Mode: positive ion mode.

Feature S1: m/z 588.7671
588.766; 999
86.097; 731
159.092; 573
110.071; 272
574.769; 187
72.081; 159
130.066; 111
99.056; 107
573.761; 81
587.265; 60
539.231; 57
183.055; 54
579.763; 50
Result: Low-mass fragments fit 159.092 C10H11N2+, 130.066 C9H8N+, 110.071 C5H8N3+, 99.056 C4H7N2O+, 86.097 C5H12N+, 72.081 C4H10N+. No formula scored well. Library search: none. tR 406 s.

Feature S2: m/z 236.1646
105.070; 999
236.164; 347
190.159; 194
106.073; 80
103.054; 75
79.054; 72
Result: Tentatively 4-methyl-2-(2-phenylethylamino)pentanoic acid, CC(C)CC(NCCc1ccccc1)C(=O)O or a related isomer (C14H21NO2, [M+H]+). Class: Carboxylic acids and derivatives. (p = 0.65). tR 340 s.
Annotated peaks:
- 236.164 = C14H22NO2+ (precursor)
- 190.159 = C13H20N+ (CH2O2 lost)
- 105.070 = C8H9+
- 103.054 = C8H7+
- 79.054 = C6H7+
Structure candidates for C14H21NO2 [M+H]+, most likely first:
- 37% 4-methyl-2-(2-phenylethylamino)pentanoic acid, CC(C)CC(NCCc1ccccc1)C(=O)O
- 63% other

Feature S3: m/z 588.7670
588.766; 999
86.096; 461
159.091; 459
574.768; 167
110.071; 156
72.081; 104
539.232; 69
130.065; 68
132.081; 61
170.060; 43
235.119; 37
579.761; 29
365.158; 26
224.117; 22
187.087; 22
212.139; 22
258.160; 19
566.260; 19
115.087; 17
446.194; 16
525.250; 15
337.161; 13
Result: Low-mass fragments fit 159.091 C10H11N2+, 132.081 C9H10N+, 130.065 C9H8N+, 110.071 C5H8N3+, 86.096 C5H12N+, 72.081 C4H10N+. No formula scored well. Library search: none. tR 437 s.

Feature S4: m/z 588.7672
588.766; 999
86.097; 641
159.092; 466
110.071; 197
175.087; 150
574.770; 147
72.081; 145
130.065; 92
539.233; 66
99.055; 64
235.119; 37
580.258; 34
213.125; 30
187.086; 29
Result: Low-mass fragments fit 159.092 C10H11N2+, 130.065 C9H8N+, 110.071 C5H8N3+, 99.055 C4H7N2O+, 86.097 C5H12N+, 72.081 C4H10N+. No formula scored well. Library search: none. tR 420 s.

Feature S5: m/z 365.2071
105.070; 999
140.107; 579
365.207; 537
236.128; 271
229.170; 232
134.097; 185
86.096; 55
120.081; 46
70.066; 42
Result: Ranked ion formulas (unconfirmed): C19H29N2O5+ 0.84. Top candidate: [M+H]+ of C19H28N2O5. Under C19H29N2O5+: assigned ions: 236.128 C13H18NO3+, 229.170 C15H21N2+, 140.107 C8H14NO+, 134.097 C9H12N+, 120.081 C8H10N+, 105.070 C8H9+, 86.096 C5H12N+, 70.066 C4H8N+. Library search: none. tR 388 s.

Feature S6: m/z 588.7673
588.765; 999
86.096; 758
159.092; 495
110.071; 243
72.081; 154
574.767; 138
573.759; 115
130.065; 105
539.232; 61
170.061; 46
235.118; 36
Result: Low-mass fragments fit 159.092 C10H11N2+, 130.065 C9H8N+, 110.071 C5H8N3+, 86.096 C5H12N+, 72.081 C4H10N+. No formula scored well. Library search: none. tR 405 s.

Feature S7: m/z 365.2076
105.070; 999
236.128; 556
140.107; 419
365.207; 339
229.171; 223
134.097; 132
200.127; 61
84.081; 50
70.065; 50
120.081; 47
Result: Low-mass fragments fit 140.107 C8H14NO+, 134.097 C9H12N+, 105.070 C8H9+, 84.081 C5H10N+. Ranked ion formulas (unconfirmed): C19H29N2O5+ 0.36. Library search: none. tR 370 s.

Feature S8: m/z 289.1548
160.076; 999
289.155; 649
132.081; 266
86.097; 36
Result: Tentative composition C16H21N2O3+. (p = 0.76). tR 245 s.
Annotated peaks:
- 289.155 = C16H21N2O3+ (precursor)
- 160.076 = C10H10NO+
- 132.081 = C9H10N+

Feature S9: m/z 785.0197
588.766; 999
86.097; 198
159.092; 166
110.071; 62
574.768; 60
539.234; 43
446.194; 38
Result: Low-mass fragments fit 159.092 C10H11N2+, 110.071 C5H8N3+, 86.097 C5H12N+. No formula scored well. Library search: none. tR 439 s.

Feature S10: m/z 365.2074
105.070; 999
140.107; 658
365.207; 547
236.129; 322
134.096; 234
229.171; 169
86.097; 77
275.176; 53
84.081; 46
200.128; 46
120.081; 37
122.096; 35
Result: Ranked ion formulas (unconfirmed): C19H29N2O5+ 0.65. Top candidate: [M+H]+ of C19H28N2O5. Under C19H29N2O5+: peaks explained: 275.176 C16H23N2O2+, 236.129 C13H18NO3+, 229.171 C15H21N2+, 200.128 C10H18NO3+, 140.107 C8H14NO+, 134.096 C9H12N+, 105.070 C8H9+, 86.097 C5H12N+, 84.081 C5H10N+. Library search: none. tR 387 s.

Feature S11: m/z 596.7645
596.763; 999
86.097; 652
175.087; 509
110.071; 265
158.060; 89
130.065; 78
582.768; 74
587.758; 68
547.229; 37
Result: Low-mass fragments fit 130.065 C9H8N+, 110.071 C5H8N3+, 86.097 C5H12N+. No formula scored well. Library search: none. tR 412 s.

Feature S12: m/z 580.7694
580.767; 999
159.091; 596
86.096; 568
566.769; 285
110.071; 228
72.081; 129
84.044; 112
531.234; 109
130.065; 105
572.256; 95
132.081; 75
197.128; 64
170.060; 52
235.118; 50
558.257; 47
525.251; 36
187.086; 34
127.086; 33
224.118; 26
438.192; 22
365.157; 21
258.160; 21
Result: Low-mass fragments fit 159.091 C10H11N2+, 132.081 C9H10N+, 130.065 C9H8N+, 110.071 C5H8N3+, 86.096 C5H12N+, 84.044 C4H6NO+, 72.081 C4H10N+. No formula scored well. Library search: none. tR 446 s.

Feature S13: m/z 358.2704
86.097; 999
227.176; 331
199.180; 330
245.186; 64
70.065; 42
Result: C18H36N3O4+; most likely C18H35N3O4 as [M+H]+. No structure assigned. (p = 0.99). tR 364 s.
Annotated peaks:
- 245.186 = C12H25N2O3+
- 227.176 = C12H23N2O2+
- 199.180 = C11H23N2O+
- 86.097 = C5H12N+
- 70.065 = C4H8N+
Structure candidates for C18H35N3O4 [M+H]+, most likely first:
- 15% Leu-leu-leu, CC(C)CC(N)C(=O)NC(CC(C)C)C(=O)NC(CC(C)C)C(=O)O
- 4% Ile-Ile-Ile, CCC(C)C(N)C(=O)NC(C(=O)NC(C(=O)O)C(C)CC)C(C)CC
- 81% other

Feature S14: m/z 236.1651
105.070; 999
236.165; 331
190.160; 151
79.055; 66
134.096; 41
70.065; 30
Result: C14H22NO2+; most likely C14H21NO2 as [M+H]+. No structure assigned. (p = 0.86). tR 329 s.
Annotated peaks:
- 236.165 = C14H22NO2+ (precursor)
- 190.160 = C13H20N+ (CH2O2 lost)
- 134.096 = C9H12N+
- 105.070 = C8H9+
- 79.055 = C6H7+

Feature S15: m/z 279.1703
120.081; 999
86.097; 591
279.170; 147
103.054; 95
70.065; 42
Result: [M+H]+ of C15H22N2O3; probably H-Leu-Phe-OH, CC(C)CC(N)C(=O)NC(Cc1ccccc1)C(=O)O or a near isomer. Class: Carboxylic acids and derivatives. (p = 0.72). tR 318 s.
Annotated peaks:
- 279.170 = C15H23N2O3+ (precursor)
- 120.081 = C8H10N+
- 103.054 = C8H7+
- 86.097 = C5H12N+
- 70.065 = C4H8N+
Structure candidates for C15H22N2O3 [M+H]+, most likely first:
- 17% H-Leu-Phe-OH, CC(C)CC(N)C(=O)NC(Cc1ccccc1)C(=O)O
- 10% H-Ile-Phe, CCC(C)C(N)C(=O)NC(Cc1ccccc1)C(=O)O
- 73% other

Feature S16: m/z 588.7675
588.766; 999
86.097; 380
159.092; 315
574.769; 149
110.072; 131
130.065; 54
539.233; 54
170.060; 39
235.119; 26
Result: Low-mass fragments fit 159.092 C10H11N2+, 130.065 C9H8N+, 86.097 C5H12N+. No formula scored well. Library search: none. tR 423 s.

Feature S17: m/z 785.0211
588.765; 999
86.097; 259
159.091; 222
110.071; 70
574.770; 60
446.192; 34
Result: Low-mass fragments fit 159.091 C10H11N2+, 110.071 C5H8N3+, 86.097 C5H12N+. No formula scored well. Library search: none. tR 437 s.

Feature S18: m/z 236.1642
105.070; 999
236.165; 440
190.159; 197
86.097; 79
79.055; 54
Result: C14H22NO2+; most likely C14H21NO2 as [M+H]+. No structure assigned. (p = 0.86). tR 328 s.
Annotated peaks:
- 236.165 = C14H22NO2+ (precursor)
- 190.159 = C13H20N+ (CH2O2 lost)
- 105.070 = C8H9+
- 86.097 = C5H12N+
- 79.055 = C6H7+

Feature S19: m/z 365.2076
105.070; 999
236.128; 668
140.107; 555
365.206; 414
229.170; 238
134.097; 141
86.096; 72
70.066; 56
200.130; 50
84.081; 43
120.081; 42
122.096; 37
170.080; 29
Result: Low-mass fragments fit 140.107 C8H14NO+, 134.097 C9H12N+, 105.070 C8H9+, 86.096 C5H12N+, 70.066 C4H8N+. Ranked ion formulas (unconfirmed): C19H29N2O5+ 0.42. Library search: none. tR 373 s.

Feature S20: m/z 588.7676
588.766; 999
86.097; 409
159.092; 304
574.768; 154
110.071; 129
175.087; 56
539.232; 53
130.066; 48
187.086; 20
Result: Low-mass fragments fit 159.092 C10H11N2+, 130.066 C9H8N+, 110.071 C5H8N3+, 86.097 C5H12N+. No formula scored well. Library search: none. tR 422 s.

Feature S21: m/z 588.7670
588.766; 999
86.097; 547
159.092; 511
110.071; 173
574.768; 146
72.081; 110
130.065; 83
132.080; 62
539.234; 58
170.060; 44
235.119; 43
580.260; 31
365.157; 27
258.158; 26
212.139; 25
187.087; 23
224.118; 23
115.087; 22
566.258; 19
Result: Low-mass fragments fit 159.092 C10H11N2+, 132.080 C9H10N+, 130.065 C9H8N+, 110.071 C5H8N3+, 86.097 C5H12N+, 72.081 C4H10N+. No formula scored well. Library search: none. tR 435 s.

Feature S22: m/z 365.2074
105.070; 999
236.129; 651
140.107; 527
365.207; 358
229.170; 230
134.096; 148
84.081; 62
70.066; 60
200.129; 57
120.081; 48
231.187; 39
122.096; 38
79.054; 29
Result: Low-mass fragments fit 140.107 C8H14NO+, 134.096 C9H12N+, 105.070 C8H9+, 84.081 C5H10N+, 70.066 C4H8N+. Ranked ion formulas (unconfirmed): C19H29N2O5+ 0.45. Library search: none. tR 372 s.

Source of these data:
Organism or sample type: Pseudoalteromonas
Acquired on: impact II
Preparation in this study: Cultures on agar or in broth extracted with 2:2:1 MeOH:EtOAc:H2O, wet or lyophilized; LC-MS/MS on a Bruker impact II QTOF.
Run details: medium: agar; strain: DL2-H3; extract: Lyophilized
Data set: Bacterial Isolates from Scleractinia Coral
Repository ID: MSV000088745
